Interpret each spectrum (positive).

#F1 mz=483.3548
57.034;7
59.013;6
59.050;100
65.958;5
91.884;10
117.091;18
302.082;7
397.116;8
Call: Likely PPG (8), CC(O)COC(C)COC(C)COC(C)COC(C)COC(C)COC(C)COC(C)CO or a close isomer (C24H50O9, [M+H]+). Likely class: Organooxygen compounds. (p = 0.75). Elutes at 3021 s.
Annotated peaks: m/z 57.034 C3H5O+; m/z 59.013 C2H3O2+; m/z 59.050 C3H7O+; m/z 117.091 C6H13O2+
Possible structures for C24H50O9 [M+H]+ (probability): PPG (8), CC(O)COC(C)COC(C)COC(C)COC(C)COC(C)COC(C)COC(C)CO: 20%; CC(O)COC(C)COC(C)COC(C)COCC(C)OCC(C)OCC(C)OCC(C)O: 6%; none of these: 74%

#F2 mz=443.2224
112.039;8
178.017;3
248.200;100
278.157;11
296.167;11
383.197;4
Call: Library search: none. Ranked ion formulas (unconfirmed): C21H35N2O6S+, score 0.21. By mass alone: 112.039 C5H6NO2+. Elutes at 3027 s.

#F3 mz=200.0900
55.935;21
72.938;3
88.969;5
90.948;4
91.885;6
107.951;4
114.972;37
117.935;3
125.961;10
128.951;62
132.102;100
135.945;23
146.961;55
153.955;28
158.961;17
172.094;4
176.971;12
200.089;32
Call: Reads as inorganic or metal-containing ion. (p = 0.80). Elutes at 3037 s.

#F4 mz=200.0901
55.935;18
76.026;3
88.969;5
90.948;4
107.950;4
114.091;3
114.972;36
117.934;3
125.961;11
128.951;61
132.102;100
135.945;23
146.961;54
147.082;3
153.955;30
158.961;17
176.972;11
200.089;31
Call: Reads as inorganic or metal-containing ion. (p = 0.80). Elutes at 3061 s.

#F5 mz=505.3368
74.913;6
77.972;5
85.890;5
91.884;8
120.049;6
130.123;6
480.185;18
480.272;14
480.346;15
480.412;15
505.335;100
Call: The ion is C24H50NaO9+. Another ion of the same compound would help confirm this. Elutes at 3097 s.

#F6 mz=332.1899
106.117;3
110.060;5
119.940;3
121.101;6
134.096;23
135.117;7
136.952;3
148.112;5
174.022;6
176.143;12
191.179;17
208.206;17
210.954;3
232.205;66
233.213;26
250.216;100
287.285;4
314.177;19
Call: Ion C16H30NO4S+, likely [M+H]+ of C16H29NO4S; structure open. (p = 0.71). Elutes at 3113 s.
Annotated peaks: m/z 110.060 C6H8NO+; m/z 121.101 C9H13+; m/z 134.096 C9H12N+; m/z 135.117 C10H15+; m/z 148.112 C10H14N+; m/z 174.022 C6H8NO3S+; m/z 176.143 C12H18N+; m/z 191.179 C14H23+; m/z 208.206 C14H26N+; m/z 232.205 C16H26N+; m/z 250.216 C16H28NO+; m/z 314.177 C16H28NO3S+

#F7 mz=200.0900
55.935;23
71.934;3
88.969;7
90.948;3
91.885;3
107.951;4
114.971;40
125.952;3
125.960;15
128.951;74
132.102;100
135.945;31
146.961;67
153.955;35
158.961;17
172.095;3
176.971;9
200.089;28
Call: Reads as inorganic or metal-containing ion. (p = 0.80). Elutes at 3143 s.

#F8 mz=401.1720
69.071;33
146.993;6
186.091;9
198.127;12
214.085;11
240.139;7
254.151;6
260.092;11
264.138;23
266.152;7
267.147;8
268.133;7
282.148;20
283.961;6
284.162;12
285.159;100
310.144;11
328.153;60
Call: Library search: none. Ranked ion formulas (unconfirmed): C21H25N2O6+, score 0.29. By mass alone: 69.071 C5H9+. Elutes at 3147 s.

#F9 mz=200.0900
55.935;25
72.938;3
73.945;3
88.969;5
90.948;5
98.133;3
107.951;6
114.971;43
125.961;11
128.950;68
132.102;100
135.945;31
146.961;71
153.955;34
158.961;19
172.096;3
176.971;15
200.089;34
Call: Reads as inorganic or metal-containing ion. (p = 0.80). Elutes at 3204 s.

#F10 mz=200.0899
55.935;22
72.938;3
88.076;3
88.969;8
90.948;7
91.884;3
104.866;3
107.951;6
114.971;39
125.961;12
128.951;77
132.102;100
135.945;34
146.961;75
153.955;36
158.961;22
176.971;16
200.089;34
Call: Reads as inorganic or metal-containing ion. (p = 0.80). Elutes at 3243 s.

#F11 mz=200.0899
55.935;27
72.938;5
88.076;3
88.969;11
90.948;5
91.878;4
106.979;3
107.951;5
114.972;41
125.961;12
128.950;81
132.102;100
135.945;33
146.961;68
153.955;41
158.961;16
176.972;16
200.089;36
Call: Reads as inorganic or metal-containing ion. (p = 0.80). Elutes at 3321 s.

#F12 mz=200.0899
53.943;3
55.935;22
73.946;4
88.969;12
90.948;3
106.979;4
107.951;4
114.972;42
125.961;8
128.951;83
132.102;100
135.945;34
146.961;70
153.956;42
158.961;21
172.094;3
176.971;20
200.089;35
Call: Reads as inorganic or metal-containing ion. (p = 0.80). Elutes at 3361 s.

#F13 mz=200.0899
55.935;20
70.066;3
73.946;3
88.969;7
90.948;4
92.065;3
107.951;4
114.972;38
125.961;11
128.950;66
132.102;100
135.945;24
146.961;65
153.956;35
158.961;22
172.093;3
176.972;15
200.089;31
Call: Reads as inorganic or metal-containing ion. (p = 0.80). Elutes at 3393 s.

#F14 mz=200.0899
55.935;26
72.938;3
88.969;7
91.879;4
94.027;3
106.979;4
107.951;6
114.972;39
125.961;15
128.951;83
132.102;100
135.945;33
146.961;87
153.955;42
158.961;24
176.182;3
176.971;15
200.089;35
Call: Reads as inorganic or metal-containing ion. (p = 0.80). Elutes at 3422 s.

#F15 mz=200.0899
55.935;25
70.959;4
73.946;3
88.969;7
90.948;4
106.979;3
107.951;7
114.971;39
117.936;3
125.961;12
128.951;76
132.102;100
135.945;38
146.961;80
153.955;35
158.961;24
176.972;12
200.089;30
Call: Reads as inorganic or metal-containing ion. (p = 0.80). Elutes at 3484 s.

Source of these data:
Species: Streptomyces coelicolor
MS platform: Diones UltiMate 3000
Preparation in this study: Crude extracts of Streptomyces coelicolor analysed by UPLC-MS/MS on a Dionex UltiMate 3000 system.
Study: Streptomyces data August 2019
Accession: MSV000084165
